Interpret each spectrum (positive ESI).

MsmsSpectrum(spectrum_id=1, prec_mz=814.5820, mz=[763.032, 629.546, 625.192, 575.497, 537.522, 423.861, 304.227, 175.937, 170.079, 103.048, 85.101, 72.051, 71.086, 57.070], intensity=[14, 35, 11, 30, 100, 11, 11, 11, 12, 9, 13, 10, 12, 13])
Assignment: No confident match or formula.

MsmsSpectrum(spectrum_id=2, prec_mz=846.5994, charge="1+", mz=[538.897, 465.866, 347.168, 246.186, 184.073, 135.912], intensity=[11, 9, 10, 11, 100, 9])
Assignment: Tentative composition C49H85NO8P+. Likely class: Glycerophospholipids.
Peak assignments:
  184.073 C5H15NO4P+

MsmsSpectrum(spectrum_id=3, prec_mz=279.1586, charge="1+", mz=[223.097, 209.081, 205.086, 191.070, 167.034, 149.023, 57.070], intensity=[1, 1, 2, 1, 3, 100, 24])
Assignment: [M+H]+ of C16H22O4; a weak lead is Dibutyl phthalate, CCCCOC(=O)c1ccccc1C(=O)OCCCC or something close to it. Likely class: Benzene and substituted derivatives.
Possible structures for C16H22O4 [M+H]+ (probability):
  Dibutyl phthalate, CCCCOC(=O)c1ccccc1C(=O)OCCCC (0.55)
  Diisobutyl phthalate, CC(C)COC(=O)c1ccccc1C(=O)OCC(C)C (0.11)
  other (0.34)
Peak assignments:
  149.023 C8H5O3+
  57.070 C4H9+

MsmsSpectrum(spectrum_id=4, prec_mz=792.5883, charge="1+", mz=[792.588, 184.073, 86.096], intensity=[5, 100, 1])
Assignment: Probably PC O-38:6, C46H82NO7P, as [M+H]+.
Peak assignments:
  792.588 precursor
  184.073 C5H15NO4P+

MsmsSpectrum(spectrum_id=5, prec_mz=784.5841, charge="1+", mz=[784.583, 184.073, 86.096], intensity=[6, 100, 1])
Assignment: C44H83NO8P+; most likely C44H82NO8P as [M+H]+. No structure assigned. Likely class: Glycerophospholipids.
Peak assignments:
  784.583 precursor
  184.073 C5H15NO4P+

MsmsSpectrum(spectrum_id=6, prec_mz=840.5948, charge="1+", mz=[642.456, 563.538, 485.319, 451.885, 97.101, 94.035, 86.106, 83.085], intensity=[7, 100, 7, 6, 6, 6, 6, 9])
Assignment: Probably PI O-34:1, C43H83O12P, as [M+NH4]+.
Peak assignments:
  563.538 C37H71O3+
  97.101 C7H13+
  83.085 C6H11+

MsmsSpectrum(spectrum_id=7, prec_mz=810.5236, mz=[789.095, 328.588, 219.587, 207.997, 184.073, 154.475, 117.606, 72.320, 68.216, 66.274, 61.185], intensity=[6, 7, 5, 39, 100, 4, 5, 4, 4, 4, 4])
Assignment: Tentative composition C42H78NNaO10P+. Likely class: Glycerophospholipids.
Peak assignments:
  207.997 C3H8NNaO6P+

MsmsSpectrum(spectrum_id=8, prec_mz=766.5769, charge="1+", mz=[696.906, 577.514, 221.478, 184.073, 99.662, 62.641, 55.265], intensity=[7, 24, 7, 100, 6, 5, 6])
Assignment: Ion formula C44H81NO7P+; adduct and structure open. Likely class: Glycerophospholipids. This scan alone may not settle the call.
Peak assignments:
  184.073 C5H15NO4P+

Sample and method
Sample origin: Homo sapiens
MS platform: Thermo Q Exactive Orbitrap
Sample: material: prostate cancer cells; genotype: THEM6 overexpression; strain: CWR22res; extract: butanol-methanol 1:1; condition: CWR22res_T6_OE; chromatography: Reversed phase; Acquity CSH C18 (100 x 2.1mm, 1.7um)
Study: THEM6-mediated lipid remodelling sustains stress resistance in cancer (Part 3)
